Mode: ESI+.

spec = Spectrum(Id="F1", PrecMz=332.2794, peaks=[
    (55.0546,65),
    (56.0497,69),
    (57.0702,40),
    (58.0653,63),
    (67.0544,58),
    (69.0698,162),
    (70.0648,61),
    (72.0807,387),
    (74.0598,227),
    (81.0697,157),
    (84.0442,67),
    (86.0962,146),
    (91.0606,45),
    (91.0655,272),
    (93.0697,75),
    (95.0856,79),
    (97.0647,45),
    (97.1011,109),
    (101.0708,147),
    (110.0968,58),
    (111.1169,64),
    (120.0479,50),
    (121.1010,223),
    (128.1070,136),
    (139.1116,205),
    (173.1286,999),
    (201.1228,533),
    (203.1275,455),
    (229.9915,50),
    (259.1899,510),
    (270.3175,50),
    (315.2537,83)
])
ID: The ion is C18H38NO4+. RT 221 s.
Peaks: 55.0546 C4H7+; 57.0702 C4H9+; 67.0544 C5H7+; 69.0698 C5H9+; 81.0697 C6H9+; 95.0856 C7H11+; 97.0647 C6H9O+; 97.1011 C7H13+; 111.1169 C8H15+; 121.1010 C9H13+; 139.1116 C9H15O+; 203.1275 C10H19O4+; 259.1899 C14H27O4+; 315.2537 C18H35O4+

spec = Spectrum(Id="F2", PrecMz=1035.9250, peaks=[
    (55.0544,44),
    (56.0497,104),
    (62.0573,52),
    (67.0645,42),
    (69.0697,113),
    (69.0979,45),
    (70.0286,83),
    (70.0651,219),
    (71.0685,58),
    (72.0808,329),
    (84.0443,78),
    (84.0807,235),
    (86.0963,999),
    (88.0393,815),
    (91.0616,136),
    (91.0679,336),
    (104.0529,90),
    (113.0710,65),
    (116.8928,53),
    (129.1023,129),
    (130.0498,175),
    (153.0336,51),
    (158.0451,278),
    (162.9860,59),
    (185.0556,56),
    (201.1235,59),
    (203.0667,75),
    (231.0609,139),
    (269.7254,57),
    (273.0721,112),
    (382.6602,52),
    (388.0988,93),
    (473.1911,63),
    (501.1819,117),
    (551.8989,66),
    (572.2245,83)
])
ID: Fragments with one fitting formula: 130.0498 C5H8NO3+, 129.1023 C6H13N2O+, 113.0710 C5H9N2O+, 88.0393 C3H6NO2+, 86.0963 C5H12N+, 84.0807 C5H10N+, 84.0443 C4H6NO+, 72.0808 C4H10N+, 70.0651 C4H8N+, 70.0286 C3H4NO+, 69.0697 C5H9+, 56.0497 C3H6N+. Often a marker: 86.0963 (leucine or isoleucine immonium), 84.0807 (lysine or pipecolate immonium), 70.0651 (proline immonium); isomers are possible. Formula: undetermined. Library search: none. RT 268 s.

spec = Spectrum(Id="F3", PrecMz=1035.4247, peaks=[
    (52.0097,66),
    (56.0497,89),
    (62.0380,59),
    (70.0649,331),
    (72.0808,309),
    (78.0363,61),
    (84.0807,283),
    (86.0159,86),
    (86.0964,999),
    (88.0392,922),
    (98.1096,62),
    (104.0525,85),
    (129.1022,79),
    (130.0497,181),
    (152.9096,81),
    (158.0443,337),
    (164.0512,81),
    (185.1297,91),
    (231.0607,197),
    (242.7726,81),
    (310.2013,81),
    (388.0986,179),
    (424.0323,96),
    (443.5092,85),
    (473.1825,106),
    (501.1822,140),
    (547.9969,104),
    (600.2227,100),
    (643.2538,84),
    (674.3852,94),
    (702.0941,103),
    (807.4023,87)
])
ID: Fragments with one fitting formula: 130.0497 C5H8NO3+, 129.1022 C6H13N2O+, 88.0392 C3H6NO2+, 86.0964 C5H12N+, 84.0807 C5H10N+, 72.0808 C4H10N+, 70.0649 C4H8N+, 56.0497 C3H6N+. Often a marker: 86.0964 (leucine or isoleucine immonium), 84.0807 (lysine or pipecolate immonium), 70.0649 (proline immonium); isomers are possible. Formula: undetermined. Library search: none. RT 268 s.

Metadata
Source: Mus musculus
Mass spectrometer: Q Exactive
Material: ileum
Extract: 70% methanol
Genotype: wild type
Title: BAAT knockout mouse metabolome
Tags: Mouse, bile acid, BAAT
Accession: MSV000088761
